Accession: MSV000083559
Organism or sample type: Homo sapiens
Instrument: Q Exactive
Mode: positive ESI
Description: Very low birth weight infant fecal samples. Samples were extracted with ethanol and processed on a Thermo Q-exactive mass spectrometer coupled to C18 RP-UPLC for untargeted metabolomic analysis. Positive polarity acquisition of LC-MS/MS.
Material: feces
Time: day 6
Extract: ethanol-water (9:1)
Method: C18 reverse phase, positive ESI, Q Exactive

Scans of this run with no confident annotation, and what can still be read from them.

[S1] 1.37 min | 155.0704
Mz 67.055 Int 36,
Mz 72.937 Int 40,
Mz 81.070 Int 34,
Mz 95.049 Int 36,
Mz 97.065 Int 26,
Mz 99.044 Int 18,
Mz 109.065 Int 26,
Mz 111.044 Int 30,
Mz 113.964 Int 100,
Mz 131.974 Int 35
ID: Mass differences fit CH2O2 to 109.065, C2H4O2 to 95.049, C2H2O3 to 81.070. The ion is C8H11O3+.

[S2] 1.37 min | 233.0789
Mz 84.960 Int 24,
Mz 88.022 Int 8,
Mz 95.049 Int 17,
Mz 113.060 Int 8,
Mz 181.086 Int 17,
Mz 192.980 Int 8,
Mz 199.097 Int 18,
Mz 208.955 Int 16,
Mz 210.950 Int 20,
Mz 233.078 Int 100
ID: Tentative composition C11H14NaO4+. A better scan would help confirm this.

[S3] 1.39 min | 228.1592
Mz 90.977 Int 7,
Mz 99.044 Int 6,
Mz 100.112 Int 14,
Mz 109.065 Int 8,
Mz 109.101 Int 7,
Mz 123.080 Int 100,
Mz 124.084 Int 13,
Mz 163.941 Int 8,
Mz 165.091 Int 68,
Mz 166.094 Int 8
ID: C12H22NO3+; most likely C12H18O3 as [M+NH4]+. No structure assigned.

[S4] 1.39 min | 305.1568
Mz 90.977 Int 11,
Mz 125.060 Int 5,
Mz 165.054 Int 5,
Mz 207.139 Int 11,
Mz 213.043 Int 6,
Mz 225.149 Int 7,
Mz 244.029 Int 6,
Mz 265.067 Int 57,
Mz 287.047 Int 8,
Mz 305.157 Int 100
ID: The ion is C12H26NaO7+. This ion alone may not settle the call.

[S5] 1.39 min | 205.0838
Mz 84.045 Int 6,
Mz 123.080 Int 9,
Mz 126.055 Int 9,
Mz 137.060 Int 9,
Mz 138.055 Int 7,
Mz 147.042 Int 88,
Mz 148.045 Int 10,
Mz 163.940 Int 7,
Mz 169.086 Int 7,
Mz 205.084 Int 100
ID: C10H14NaO3+; most likely C10H14O3 as [M+Na]+. No structure assigned. A better scan would help confirm this.

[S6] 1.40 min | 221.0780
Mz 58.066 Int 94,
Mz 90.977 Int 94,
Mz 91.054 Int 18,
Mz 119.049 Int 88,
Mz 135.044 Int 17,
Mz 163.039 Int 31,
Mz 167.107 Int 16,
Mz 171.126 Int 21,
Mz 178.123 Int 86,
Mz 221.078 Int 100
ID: C10H14NaO4+; most likely C10H14O4 as [M+Na]+. No structure assigned. Much of the strong signal is not assigned to this ion.

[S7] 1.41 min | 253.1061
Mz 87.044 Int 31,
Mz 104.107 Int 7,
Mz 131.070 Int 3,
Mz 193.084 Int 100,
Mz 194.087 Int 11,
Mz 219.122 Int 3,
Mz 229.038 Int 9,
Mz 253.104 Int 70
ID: Tentative composition C11H18NaO5+.

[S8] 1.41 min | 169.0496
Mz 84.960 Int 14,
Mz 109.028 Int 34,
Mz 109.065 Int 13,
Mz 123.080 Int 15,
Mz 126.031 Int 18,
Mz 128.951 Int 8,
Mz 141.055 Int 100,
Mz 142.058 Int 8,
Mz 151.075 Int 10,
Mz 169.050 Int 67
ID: Mass differences fit CO to 141.055, C2H4O2 to 109.028. C8H9O4+; most likely C8H8O4 as [M+H]+. No structure assigned.

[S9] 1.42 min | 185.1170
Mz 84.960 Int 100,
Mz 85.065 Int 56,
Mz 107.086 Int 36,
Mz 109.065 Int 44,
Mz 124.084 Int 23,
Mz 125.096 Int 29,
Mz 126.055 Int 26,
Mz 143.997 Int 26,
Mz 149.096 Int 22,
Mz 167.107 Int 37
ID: Mass differences fit H2O to 167.107, 2 H2O to 149.096, C2H4O2 to 125.096. C10H17O3+; most likely C10H16O3 as [M+H]+. No structure assigned.

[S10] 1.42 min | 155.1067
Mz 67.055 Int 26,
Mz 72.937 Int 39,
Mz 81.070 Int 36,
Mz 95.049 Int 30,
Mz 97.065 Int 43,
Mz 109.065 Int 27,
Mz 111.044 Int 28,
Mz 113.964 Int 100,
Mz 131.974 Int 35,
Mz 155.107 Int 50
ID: Mass differences fit C2H6O to 109.065. C9H15O2+; most likely C9H14O2 as [M+H]+. No structure assigned.

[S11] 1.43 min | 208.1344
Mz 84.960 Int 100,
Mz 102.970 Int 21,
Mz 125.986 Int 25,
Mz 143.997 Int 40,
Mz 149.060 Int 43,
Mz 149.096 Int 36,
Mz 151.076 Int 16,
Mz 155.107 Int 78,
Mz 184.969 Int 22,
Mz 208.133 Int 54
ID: Mass differences fit C3H9N to 149.060. Tentative composition C12H18NO2+. A better scan would help confirm this.

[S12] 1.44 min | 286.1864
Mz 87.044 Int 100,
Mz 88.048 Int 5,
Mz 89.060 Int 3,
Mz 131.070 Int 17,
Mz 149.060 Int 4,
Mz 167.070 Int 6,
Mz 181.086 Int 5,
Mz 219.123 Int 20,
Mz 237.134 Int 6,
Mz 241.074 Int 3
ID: Tentative composition C11H28NO7+. A better scan would help confirm this.
Chance of each structure for C11H24O7 [M+NH4]+: 10% COC(O)COCCOCCOCCOCCO | 90% something else

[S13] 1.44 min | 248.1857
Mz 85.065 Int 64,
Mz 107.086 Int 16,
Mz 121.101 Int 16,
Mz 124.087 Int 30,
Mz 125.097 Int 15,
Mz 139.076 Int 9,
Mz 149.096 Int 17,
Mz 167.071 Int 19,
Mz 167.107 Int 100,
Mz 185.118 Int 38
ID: C12H26NO4+; most likely C12H22O4 as [M+NH4]+. No structure assigned.

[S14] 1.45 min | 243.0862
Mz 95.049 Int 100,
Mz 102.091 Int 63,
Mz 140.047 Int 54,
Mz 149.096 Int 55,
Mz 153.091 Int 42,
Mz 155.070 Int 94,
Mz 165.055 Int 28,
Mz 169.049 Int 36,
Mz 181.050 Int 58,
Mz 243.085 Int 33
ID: C11H15O6+; most likely C11H14O6 as [M+H]+. No structure assigned. Likely class: Organooxygen compounds. A better scan would help confirm this.
Chance of each structure for C11H14O6 [M+H]+: 39% 2,3-dihydroxy-1-(4-hydroxy-3,5-dimethoxyphenyl)propan-1-one, COc1cc(C(=O)C(O)CO)cc(OC)c1O | 3% methyl 2-hydroxy-2-(4-hydroxy-3,5-dimethoxyphenyl)acetate, COC(=O)C(O)c1cc(OC)c(O)c(OC)c1 | 58% something else

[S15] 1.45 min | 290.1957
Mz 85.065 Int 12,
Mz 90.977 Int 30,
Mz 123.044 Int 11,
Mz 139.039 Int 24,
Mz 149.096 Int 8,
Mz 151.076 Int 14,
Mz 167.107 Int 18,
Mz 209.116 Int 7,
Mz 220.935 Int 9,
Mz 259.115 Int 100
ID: Tentative composition C14H28NO5+. A better scan would help confirm this. Much of the strong signal is not assigned to this ion.

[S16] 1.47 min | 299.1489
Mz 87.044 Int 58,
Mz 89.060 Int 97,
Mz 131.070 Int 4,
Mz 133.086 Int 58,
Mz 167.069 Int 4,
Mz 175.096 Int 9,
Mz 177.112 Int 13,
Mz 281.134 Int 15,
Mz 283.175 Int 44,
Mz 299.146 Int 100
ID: Tentative composition C13H24NaO6+. A better scan would help confirm this.

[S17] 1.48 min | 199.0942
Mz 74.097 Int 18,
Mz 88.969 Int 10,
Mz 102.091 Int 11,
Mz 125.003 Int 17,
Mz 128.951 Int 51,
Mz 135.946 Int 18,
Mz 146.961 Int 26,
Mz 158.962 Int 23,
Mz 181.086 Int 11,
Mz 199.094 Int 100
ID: No annotation.

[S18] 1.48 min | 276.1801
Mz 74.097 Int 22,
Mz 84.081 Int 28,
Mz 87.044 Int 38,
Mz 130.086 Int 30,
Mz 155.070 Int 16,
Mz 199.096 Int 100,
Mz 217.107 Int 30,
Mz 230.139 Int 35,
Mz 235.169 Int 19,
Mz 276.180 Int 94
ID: Mass differences fit C2H6O to 230.139, C3H9N to 217.107. The ion is C13H26NO5+. A better scan would help confirm this.

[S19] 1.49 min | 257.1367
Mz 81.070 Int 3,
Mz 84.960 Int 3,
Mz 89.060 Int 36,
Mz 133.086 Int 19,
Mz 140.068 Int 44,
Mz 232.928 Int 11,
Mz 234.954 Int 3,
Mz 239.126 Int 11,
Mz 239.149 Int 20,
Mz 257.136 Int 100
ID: Mass differences fit H2O to 239.126. Small ions: 89.060 C4H9O2+, 81.070 C6H9+. Commonly read as 89.060 (polyethylene glycol unit), though other structures fit.

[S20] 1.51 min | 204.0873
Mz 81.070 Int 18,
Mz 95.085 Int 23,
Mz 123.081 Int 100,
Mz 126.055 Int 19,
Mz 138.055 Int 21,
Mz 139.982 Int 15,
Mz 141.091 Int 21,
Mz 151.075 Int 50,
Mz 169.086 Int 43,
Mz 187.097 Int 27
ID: The ion is C8H14NO5+. A better scan would help confirm this.

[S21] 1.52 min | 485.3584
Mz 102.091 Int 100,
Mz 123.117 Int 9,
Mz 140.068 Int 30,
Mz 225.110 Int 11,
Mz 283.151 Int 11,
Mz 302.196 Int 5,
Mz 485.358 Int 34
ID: Tentative composition C26H49N2O6+. A better scan would help confirm this.
Chance of each structure for C26H48N2O6 [M+H]+: 14% CCON1C(C)(C)CC(OC(=O)CCC(=O)OC2CC(C)(C)N(OCC)C(C)(C)C2)CC1(C)C | 10% CC1(C)CC(OC(=O)CCC(=O)OC2CC(C)(C)N(CCO)C(C)(C)C2)CC(C)(C)N1CCO | 5% CC(O)N1C(C)(C)CC(OC(=O)CCC(=O)OC2CC(C)(C)N(C(C)O)C(C)(C)C2)CC1(C)C | 71% something else

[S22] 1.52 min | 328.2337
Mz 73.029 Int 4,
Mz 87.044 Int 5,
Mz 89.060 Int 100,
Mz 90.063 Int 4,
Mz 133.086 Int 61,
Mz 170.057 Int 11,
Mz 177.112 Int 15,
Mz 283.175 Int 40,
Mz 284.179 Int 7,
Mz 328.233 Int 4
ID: Mass differences fit C2H7N to 283.175. [M+NH4]+ of C14H30O7; best candidate, uncertain: CCOCCOCCOCCOCCOCCOCCO. Likely class: Organooxygen compounds.
Chance of each structure for C14H30O7 [M+NH4]+: 61% CCOCCOCCOCCOCCOCCOCCO | 39% something else

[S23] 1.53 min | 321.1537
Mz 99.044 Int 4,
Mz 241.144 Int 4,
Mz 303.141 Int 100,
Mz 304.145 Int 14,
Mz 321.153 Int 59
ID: Tentative formulas, best first: C13H22N4NaO4+, score 0.10.

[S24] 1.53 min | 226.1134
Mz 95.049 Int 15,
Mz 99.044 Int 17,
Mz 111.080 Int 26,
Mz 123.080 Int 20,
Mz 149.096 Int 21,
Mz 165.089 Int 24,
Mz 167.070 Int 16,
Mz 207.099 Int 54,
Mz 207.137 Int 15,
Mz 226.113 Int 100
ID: No confident match or formula.

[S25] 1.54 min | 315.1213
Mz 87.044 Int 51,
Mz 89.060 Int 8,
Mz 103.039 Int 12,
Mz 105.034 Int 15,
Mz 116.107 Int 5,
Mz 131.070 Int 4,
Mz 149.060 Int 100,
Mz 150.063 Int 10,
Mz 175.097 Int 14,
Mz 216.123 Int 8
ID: Likely Diethylene glycol dibenzoate, O=C(OCCOCCOC(=O)c1ccccc1)c1ccccc1 (C18H18O5, [M+H]+). A better scan would help confirm this.
Chance of each structure for C18H18O5 [M+H]+: 76% Diethylene glycol dibenzoate, O=C(OCCOCCOC(=O)c1ccccc1)c1ccccc1 | 24% something else

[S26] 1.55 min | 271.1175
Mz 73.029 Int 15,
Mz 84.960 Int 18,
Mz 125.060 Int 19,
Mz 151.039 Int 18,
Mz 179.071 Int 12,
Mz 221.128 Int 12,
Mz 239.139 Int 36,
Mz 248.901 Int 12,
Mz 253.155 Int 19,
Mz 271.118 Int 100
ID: Mass differences fit C6H10O4 to 125.060. Tentative composition C13H19O6+. A better scan would help confirm this.

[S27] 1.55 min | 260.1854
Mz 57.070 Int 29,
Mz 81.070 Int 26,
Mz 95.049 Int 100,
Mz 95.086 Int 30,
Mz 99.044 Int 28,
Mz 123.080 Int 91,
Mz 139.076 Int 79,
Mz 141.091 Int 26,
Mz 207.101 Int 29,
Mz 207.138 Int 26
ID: Tentative composition C13H26NO4+.

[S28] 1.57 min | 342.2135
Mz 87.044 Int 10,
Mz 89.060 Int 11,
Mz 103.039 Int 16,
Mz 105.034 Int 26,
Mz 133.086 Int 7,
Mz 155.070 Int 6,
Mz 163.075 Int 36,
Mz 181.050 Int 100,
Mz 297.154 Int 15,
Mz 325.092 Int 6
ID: Tentative composition C14H32NO8+.

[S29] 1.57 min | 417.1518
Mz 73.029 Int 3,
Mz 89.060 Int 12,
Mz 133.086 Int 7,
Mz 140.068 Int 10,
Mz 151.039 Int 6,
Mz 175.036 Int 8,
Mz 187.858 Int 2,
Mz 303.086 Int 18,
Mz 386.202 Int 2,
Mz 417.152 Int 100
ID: C20H26NaO8+; most likely C20H26O8 as [M+Na]+. No structure assigned. A better scan would help confirm this.

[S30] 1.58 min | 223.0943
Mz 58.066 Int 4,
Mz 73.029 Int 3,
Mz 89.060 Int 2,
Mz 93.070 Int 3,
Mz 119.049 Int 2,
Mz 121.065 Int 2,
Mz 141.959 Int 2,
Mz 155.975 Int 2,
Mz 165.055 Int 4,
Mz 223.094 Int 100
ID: Tentative composition C10H16NaO4+.
